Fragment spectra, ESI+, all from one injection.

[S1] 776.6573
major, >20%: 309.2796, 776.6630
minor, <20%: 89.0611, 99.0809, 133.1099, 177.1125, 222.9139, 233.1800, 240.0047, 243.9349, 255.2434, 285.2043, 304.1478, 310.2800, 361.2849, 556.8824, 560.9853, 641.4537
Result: Fragments with one fitting formula: 89.0611 C4H9O2+. No formula scored well. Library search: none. It comes off at 9.6 min.

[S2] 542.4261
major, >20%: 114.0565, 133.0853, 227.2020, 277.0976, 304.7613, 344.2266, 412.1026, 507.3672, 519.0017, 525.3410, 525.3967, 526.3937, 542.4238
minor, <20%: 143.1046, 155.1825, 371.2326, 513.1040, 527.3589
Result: Tentative composition C27H60NO9+. Some main peaks are unassigned, so the spectrum may be mixed. It comes off at 6.5 min.

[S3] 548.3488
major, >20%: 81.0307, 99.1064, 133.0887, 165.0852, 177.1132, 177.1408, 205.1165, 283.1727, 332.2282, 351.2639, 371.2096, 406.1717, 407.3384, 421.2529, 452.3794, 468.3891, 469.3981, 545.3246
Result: Tentative composition C24H54NO10S+. A better scan would help confirm this. It comes off at 6.4 min.

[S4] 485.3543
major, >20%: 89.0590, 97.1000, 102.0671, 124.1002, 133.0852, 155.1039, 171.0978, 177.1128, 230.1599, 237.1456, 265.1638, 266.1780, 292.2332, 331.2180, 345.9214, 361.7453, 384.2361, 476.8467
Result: Fragments with one fitting formula: 97.1000 C7H13+, 89.0590 C4H9O2+. Often a marker: 89.0590 (polyethylene glycol unit); isomers are possible. No formula scored well. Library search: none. It comes off at 6.7 min.

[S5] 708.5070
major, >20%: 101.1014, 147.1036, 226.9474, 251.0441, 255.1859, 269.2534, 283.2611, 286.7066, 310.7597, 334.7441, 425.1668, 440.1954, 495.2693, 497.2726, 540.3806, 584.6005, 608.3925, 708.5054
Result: No formula scored well. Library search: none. It comes off at 9.0 min.

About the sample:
Species: Homo sapiens
MS platform: maXis
Method: C18 positive ESI, maXis Q-TOF
Clinical group: healthy
Treatment: personal products resumed
Material: skin swab, Arm
Time: week 9
Project: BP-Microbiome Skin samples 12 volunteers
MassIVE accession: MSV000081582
